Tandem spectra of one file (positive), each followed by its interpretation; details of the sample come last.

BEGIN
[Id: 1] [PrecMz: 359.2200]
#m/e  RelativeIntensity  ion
359.2209  100  C20H32NaO4+ (precursor)
353.2487  4
344.2287  2
343.1882  2  C19H28NaO4+ (CH4 lost)
341.2082  23  C20H30NaO3+ (H2O lost)
337.9350  2
332.2961  2
330.2668  3
315.9303  1
315.9003  2
313.2140  2  C19H30NaO2+ (CH2O2 lost)
302.9353  2
300.1353  2
280.0362  2
217.0178  2
186.9992  2
183.0281  2
168.0432  2
163.1325  2  C8H19O3+
133.1033  2
132.0860  2
124.0377  2
END
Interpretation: Composition C20H32NaO4+; not identified further. A better scan would help confirm this. It comes off at 533 s.

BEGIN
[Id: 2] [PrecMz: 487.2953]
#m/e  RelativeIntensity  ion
487.2962  100  C29H44O4P+ (precursor)
471.6961  9
458.6664  9
451.0469  7
433.2024  10
432.2382  43
431.2326  79  C25H36O4P+ (C4H8 lost)
425.0595  8
414.3961  8
408.2076  7
400.6719  9
400.2377  9
382.4652  6
376.7728  8
376.1735  22
375.1713  69  C21H28O4P+
353.9224  7
319.1105  28  C17H20O4P+
263.0452  27  C13H12O4P+
243.0684  6
177.0488  7
167.0326  8
END
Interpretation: Best ion formula, uncertain: C29H44O4P+. It comes off at 540 s.
Ranked candidates for C29H43O4P [M+H]+: 0.39 CC(C)(C)c1cc2c(c(C(C)(C)C)c1)OP(=O)(O)Oc1c(cc(C(C)(C)C)cc1C(C)(C)C)C2; 0.61 none of these

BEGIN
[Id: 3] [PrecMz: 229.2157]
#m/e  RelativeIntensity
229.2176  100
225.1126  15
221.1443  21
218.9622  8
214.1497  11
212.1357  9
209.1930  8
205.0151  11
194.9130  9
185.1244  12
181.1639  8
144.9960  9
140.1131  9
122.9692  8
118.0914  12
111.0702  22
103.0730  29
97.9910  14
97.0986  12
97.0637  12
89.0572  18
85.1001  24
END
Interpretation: Best ion formula, uncertain: C14H29O2+. Some main peaks are unassigned, so the spectrum may be mixed. It comes off at 541 s.

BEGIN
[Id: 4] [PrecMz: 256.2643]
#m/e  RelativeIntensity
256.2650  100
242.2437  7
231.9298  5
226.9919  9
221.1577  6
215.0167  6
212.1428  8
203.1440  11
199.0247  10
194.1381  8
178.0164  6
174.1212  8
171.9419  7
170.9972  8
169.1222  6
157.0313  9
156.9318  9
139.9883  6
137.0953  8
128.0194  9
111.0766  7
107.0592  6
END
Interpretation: Best ion formula, uncertain: C16H34NO+. A better scan would help confirm this. It comes off at 548 s.

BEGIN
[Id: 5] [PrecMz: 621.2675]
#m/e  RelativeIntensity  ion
621.2695  100  C33H42NaO10+ (precursor)
596.2188  2
594.2755  3
593.2749  5  C32H42NaO9+ (CO lost)
549.2466  5
548.2379  4
547.2318  12
537.2537  2
521.2532  4
519.2303  5  C29H36NaO7+
506.2246  3
505.2296  3
489.1969  2
461.1931  2
447.2141  5
433.1962  5
430.1241  2
419.2220  3
417.2082  2
388.1713  2
352.1656  2
255.8673  3
END
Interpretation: Best ion formula, uncertain: C33H42NaO10+. It comes off at 559 s.

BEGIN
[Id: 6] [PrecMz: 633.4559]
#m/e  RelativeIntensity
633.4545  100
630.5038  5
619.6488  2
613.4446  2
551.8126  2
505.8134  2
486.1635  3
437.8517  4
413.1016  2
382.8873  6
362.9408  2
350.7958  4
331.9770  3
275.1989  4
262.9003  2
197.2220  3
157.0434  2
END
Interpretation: Best ion formula, uncertain: C32H66NaO10+. This ion alone may not settle the call. It comes off at 572 s.

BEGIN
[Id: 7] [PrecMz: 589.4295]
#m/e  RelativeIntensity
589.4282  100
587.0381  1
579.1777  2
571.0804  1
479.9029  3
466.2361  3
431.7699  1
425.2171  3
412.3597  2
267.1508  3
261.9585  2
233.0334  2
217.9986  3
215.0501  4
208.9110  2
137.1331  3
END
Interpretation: Best ion formula, uncertain: C30H62NaO9+. This ion alone may not settle the call. It comes off at 572 s.

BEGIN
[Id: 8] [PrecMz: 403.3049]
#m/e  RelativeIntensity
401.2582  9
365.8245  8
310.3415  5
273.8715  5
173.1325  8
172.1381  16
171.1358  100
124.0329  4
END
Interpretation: Best ion formula, uncertain: C22H43O6+. A better scan would help confirm this. Some main peaks are unassigned, so the spectrum may be mixed. It comes off at 589 s.

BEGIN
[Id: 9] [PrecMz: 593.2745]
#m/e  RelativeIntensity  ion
593.2772  100  C35H37N4O5+ (precursor)
591.2600  20
534.2560  3
533.2537  12  C33H33N4O3+ (C2H4O2 lost)
532.2446  4
506.2286  2
505.2257  5  C31H29N4O3+ (C4H8O2 lost)
477.2593  2
477.2243  1
474.2480  2
461.2398  3  C28H33N2O4+
460.2231  7
459.2229  2  C28H31N2O4+
447.2146  3
445.1918  2  C30H25N2O2+
433.2415  2
432.1869  4
431.1828  4
417.2041  2
417.1711  3
388.1631  2  C23H22N3O3+
288.1484  2  C19H18N3+
END
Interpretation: Best ion formula, uncertain: C35H37N4O5+. It comes off at 597 s.

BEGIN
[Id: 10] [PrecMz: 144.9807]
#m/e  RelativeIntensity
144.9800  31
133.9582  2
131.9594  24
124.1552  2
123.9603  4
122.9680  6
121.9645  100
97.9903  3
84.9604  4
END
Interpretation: Reads as inorganic or metal-containing ion. It comes off at 602 s.

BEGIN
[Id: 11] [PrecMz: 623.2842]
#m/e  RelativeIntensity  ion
623.2840  100  C36H39N4O6+ (precursor)
607.2933  3
606.2845  4
605.2745  12  C36H37N4O5+ (H2O lost)
577.2504  4
559.2319  6  C34H31N4O4+ (C2H8O2 lost)
551.2683  9  C33H35N4O4+ (C3H4O2 lost)
550.2534  6  C35H36NO5+ (CH3N3O lost)
549.2493  3  C33H33N4O4+ (C3H6O2 lost)
531.2426  11
515.2437  3
503.2329  3  C33H31N2O3+
487.2094  5
485.2333  3
477.2226  6  C29H33O6+
476.2066  3  C28H30NO6+
475.1913  3
462.1846  3  C34H24NO+
461.1893  4
457.2355  3
448.1887  3
433.2017  3
END
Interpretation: Best ion formula, uncertain: C36H39N4O6+. A better scan would help confirm this. It comes off at 603 s.
Ranked candidates for C36H38N4O6 [M+H]+: 0.09 COC(=O)CCC1=C(C)c2cc3[nH]c(cc4[nH]c(cc5nc(cc1n2)C(CCC(=O)OC)=C5C)c(C1CO1)c4C)c(C1CO1)c3C; 0.08 COC(=O)CCc1c(C)c2cc3nc(cc4nc(cc5[nH]c(cc1[nH]2)c(CCC(=O)OC)c5C)C(CC=O)=C4C)C(CC=O)=C3C; 0.83 none of these

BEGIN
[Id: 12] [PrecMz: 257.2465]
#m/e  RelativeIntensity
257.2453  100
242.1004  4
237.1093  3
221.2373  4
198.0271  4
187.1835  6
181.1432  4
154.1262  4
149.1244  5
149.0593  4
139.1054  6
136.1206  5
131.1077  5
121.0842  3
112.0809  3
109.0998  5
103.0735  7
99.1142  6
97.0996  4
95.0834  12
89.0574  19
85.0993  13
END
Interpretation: Unassigned. It comes off at 607 s.

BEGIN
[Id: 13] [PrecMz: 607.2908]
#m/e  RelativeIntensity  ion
607.2902  100  C36H39N4O5+ (precursor)
536.2572  4
535.2727  12  C33H35N4O3+ (C3H4O2 lost)
534.2543  4
533.2479  15
520.2410  4
519.2371  5  C32H31N4O3+ (C4H8O2 lost)
463.2515  3  C30H31N4O+
462.2352  5  C27H32N3O4+
461.2259  8
460.2383  4  C31H30N3O+
448.2124  5  C27H30NO5+
447.2180  7
446.2081  3
445.1965  4
434.2392  5  C26H32N3O3+
434.2029  3
433.2299  3  C30H29N2O+
433.2010  3
432.1917  5
417.1985  3  C29H25N2O+
402.1862  3  C29H24NO+
END
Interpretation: Best ion formula, uncertain: C36H39N4O5+. A better scan would help confirm this. It comes off at 620 s.
Ranked candidates for C36H38N4O5 [M+H]+: 0.15 C=CC1=C(C)C2=NC1=CC1=NC(=CC3=NC(=Cc4[nH]c(c(=C(C)O)c4C)=C2)C(C)=C3CCC(=O)OC)C(CCC(=O)OC)=C1C; 0.13 C=CC1=C(C)C2=NC1=Cc1[nH]c(c(=C(C)O)c1C)=CC1=NC(=CC3=NC(=C2)C(C)=C3CCC(=O)OC)C(CCC(=O)OC)=C1C; 0.08 C=Cc1c(C)c2cc3[nH]c(c(C)c3C=C)c(=O)c3nc(cc4[nH]c(cc1[nH]2)c(C)c4CCC(=O)OC)C(CCC(=O)OC)=C3C; 0.07 C=Cc1c(C)c2cc3nc(cc4[nH]c(cc5nc(cc1[nH]2)C1(C)OC51C=C)c(C)c4CCC(=O)OC)C(CCC(=O)OC)=C3C; 0.04 C=CC1=C(C)C2=NC1=CC1=C(O)C(C)(C=C)C(=CC3=NC(=CC4=NC(=C2)C(C)=C4CCC(=O)OC)C(CCC(=O)OC)=C3C)N1; 0.53 none of these

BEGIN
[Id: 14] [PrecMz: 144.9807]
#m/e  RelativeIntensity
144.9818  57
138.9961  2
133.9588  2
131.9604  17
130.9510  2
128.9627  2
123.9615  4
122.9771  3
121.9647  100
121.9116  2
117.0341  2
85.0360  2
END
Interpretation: Reads as inorganic or metal-containing ion. It comes off at 624 s.

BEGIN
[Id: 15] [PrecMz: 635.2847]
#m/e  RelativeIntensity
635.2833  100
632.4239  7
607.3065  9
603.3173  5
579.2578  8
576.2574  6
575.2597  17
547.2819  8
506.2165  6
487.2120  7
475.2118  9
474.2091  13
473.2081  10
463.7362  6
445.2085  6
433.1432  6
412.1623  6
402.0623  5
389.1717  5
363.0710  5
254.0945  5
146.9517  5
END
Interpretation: Losses from the precursor: C2H4O2 to 575.2597. It comes off at 632 s.

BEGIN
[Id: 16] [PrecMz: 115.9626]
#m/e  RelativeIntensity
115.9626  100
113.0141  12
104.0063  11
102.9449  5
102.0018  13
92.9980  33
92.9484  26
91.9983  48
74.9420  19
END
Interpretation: Reads as inorganic or metal-containing ion. A better scan would help confirm this. It comes off at 632 s.

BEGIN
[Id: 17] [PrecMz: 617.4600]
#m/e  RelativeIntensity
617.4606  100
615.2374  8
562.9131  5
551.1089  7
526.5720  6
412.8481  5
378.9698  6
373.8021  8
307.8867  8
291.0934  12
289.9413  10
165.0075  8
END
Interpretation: Best ion formula, uncertain: C32H66NaO9+. This ion alone may not settle the call. It comes off at 638 s.

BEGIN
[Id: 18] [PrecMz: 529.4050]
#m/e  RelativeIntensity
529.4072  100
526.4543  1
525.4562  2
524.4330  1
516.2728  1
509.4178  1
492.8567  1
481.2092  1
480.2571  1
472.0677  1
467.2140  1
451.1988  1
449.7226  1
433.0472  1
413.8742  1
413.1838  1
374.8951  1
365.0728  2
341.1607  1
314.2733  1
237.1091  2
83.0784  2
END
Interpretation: Best ion formula, uncertain: C28H58NaO7+. This ion alone may not settle the call. It comes off at 641 s.

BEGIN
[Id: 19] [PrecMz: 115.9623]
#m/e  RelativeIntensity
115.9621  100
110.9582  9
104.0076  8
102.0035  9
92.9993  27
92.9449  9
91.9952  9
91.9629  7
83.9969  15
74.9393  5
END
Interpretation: Reads as inorganic or metal-containing ion. A better scan would help confirm this. It comes off at 655 s.

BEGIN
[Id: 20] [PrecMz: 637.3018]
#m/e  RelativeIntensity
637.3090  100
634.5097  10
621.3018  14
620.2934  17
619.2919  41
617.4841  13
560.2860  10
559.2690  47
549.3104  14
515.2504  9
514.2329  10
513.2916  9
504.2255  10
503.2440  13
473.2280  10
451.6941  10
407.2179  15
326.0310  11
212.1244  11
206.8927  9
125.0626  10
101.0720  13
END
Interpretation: Formula candidates: C34H42FN4O7+, score 0.86; C37H41N4O6+, score 0.14. The first would be C34H41FN4O7 as [M+H]+. Under C34H42FN4O7+: fragment formulas: 619.2919 C34H40FN4O6+, 212.1244 C6H18N3O5+. Losses from the precursor: H2O to 619.2919. It comes off at 663 s.

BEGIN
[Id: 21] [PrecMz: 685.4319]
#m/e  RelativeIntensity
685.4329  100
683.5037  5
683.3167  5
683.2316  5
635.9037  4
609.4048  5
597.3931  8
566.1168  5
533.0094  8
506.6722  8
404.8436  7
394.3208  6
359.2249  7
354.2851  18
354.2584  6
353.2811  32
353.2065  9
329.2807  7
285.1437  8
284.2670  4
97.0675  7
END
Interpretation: Best ion formula, uncertain: C42H63NaO4P+. This ion alone may not settle the call. It comes off at 666 s.

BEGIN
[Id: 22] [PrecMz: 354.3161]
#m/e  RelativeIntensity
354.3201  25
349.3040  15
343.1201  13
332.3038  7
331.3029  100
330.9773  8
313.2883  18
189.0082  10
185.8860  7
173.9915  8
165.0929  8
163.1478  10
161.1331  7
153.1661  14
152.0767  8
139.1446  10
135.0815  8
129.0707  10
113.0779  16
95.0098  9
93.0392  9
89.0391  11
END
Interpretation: No annotation. It comes off at 669 s.

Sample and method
Organism: Citrus sinensis
Instrument: maXis 4G
Run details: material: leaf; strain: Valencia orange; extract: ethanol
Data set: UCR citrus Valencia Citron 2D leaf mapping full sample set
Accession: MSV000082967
